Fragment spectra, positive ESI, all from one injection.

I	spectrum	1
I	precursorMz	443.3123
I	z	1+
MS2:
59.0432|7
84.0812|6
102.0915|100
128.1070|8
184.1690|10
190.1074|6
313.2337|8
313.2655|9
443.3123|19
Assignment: By mass alone: 128.1070 C7H14NO+, 102.0915 C5H12NO+, 84.0812 C5H10N+. Tentative formulas, best first: C23H43N2O6+ 0.09. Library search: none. RT = 2.3 min

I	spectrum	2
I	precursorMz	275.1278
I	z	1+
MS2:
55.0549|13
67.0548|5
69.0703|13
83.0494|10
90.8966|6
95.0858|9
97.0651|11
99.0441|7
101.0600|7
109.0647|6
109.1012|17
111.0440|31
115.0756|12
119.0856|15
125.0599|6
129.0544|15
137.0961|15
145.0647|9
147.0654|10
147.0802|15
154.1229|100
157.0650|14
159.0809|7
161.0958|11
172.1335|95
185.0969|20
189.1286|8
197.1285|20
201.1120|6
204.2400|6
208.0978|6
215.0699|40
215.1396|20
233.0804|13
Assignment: The ion is C16H19O4+. A better scan would help confirm this. RT = 2.5 min.
Peaks:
55.0549: C4H7+
67.0548: C5H7+
69.0703: C5H9+
83.0494: C5H7O+ (C11H12O3 lost)
95.0858: C7H11+ (C9H8O4 lost)
97.0651: C6H9O+ (C10H10O3 lost)
99.0441: C5H7O2+ (C11H12O2 lost)
101.0600: C5H9O2+ (C11H10O2 lost)
109.0647: C7H9O+ (C9H10O3 lost)
109.1012: C8H13+ (C8H6O4 lost)
111.0440: C6H7O2+ (C10H12O2 lost)
115.0756: C6H11O2+ (C10H8O2 lost)
119.0856: C9H11+ (C7H8O4 lost)
125.0599: C7H9O2+ (C9H10O2 lost)
129.0544: C6H9O3+ (C10H10O lost)
137.0961: C9H13O+ (C7H6O3 lost)
145.0647: C10H9O+ (C6H10O3 lost)
147.0654: C6H11O4+ (C10H8 lost)
147.0802: C10H11O+ (C6H8O3 lost)
157.0650: C11H9O+ (C5H10O3 lost)
159.0809: C11H11O+ (C5H8O3 lost)
161.0958: C11H13O+ (C5H6O3 lost)
185.0969: C13H13O+ (C3H6O3 lost)
215.0699: C13H11O3+ (C3H8O lost)
233.0804: C13H13O4+ (C3H6 lost)

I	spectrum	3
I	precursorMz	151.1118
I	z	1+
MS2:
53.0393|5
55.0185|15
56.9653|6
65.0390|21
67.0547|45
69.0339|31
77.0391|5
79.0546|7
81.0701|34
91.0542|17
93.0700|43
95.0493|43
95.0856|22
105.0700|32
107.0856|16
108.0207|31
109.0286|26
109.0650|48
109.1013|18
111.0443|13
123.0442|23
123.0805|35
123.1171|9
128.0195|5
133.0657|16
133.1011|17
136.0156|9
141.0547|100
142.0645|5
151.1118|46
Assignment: The ion is C10H15O+. RT = 2.8 min.
Peaks:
53.0393: C4H5+ (C6H10O lost)
55.0185: C3H3O+ (C7H12 lost)
65.0390: C5H5+ (C5H10O lost)
67.0547: C5H7+ (C5H8O lost)
69.0339: C4H5O+ (C6H10 lost)
77.0391: C6H5+ (C4H10O lost)
79.0546: C6H7+ (C4H8O lost)
81.0701: C6H9+ (C4H6O lost)
91.0542: C7H7+ (C3H8O lost)
93.0700: C7H9+ (C3H6O lost)
95.0493: C6H7O+ (C4H8 lost)
95.0856: C7H11+ (C3H4O lost)
105.0700: C8H9+ (C2H6O lost)
107.0856: C8H11+ (C2H4O lost)
109.0650: C7H9O+ (C3H6 lost)
109.1013: C8H13+ (C2H2O lost)
123.0805: C8H11O+ (C2H4 lost)
123.1171: C9H15+ (CO lost)
133.1011: C10H13+ (H2O lost)
151.1118: C10H15O+ (precursor)

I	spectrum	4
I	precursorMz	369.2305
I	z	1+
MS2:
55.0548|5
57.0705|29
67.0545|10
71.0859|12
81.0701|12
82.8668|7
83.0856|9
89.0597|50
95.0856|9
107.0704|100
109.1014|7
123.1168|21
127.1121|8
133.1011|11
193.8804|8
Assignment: [M+H]+ of C17H36O6S; a weak lead is 2-(2-tridecoxyethoxy)ethyl hydrogen sulfate, CCCCCCCCCCCCCOCCOCCOS(=O)(=O)O or something close to it. Likely class: Organic sulfuric acids and derivatives. RT = 5.5 min.
Peaks:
55.0548: C4H7+
57.0705: C4H9+
67.0545: C5H7+
71.0859: C5H11+
81.0701: C6H9+
83.0856: C6H11+
89.0597: C4H9O2+
95.0856: C7H11+
107.0704: C4H11O3+
109.1014: C8H13+
123.1168: C9H15+
127.1121: C8H15O+
133.1011: C10H13+
Candidates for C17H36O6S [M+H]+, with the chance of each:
2-(2-tridecoxyethoxy)ethyl hydrogen sulfate, CCCCCCCCCCCCCOCCOCCOS(=O)(=O)O, p=0.61
something else, p=0.39

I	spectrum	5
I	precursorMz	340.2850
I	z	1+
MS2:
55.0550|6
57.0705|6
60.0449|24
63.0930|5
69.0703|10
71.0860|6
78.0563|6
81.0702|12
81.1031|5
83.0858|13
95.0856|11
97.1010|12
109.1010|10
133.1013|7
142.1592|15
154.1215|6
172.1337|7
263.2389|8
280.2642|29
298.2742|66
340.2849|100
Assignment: C20H38NO3+; most likely C20H37NO3 as [M+H]+. No structure assigned. RT = 6.1 min.
Peaks:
55.0550: C4H7+
57.0705: C4H9+
60.0449: C2H6NO+
69.0703: C5H9+
71.0860: C5H11+
81.0702: C6H9+
83.0858: C6H11+
95.0856: C7H11+
97.1010: C7H13+
109.1010: C8H13+
133.1013: C10H13+
142.1592: C9H20N+ (C11H18O3 lost)
172.1337: C9H18NO2+ (C11H20O lost)
280.2642: C18H34NO+ (C2H4O2 lost)
298.2742: C18H36NO2+ (C2H2O lost)
340.2849: C20H38NO3+ (precursor)

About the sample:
Sample origin: Homo sapiens
Acquired on: Q Exactive
Run details: material: skin swab
Title: Pharm vs Control Skin study
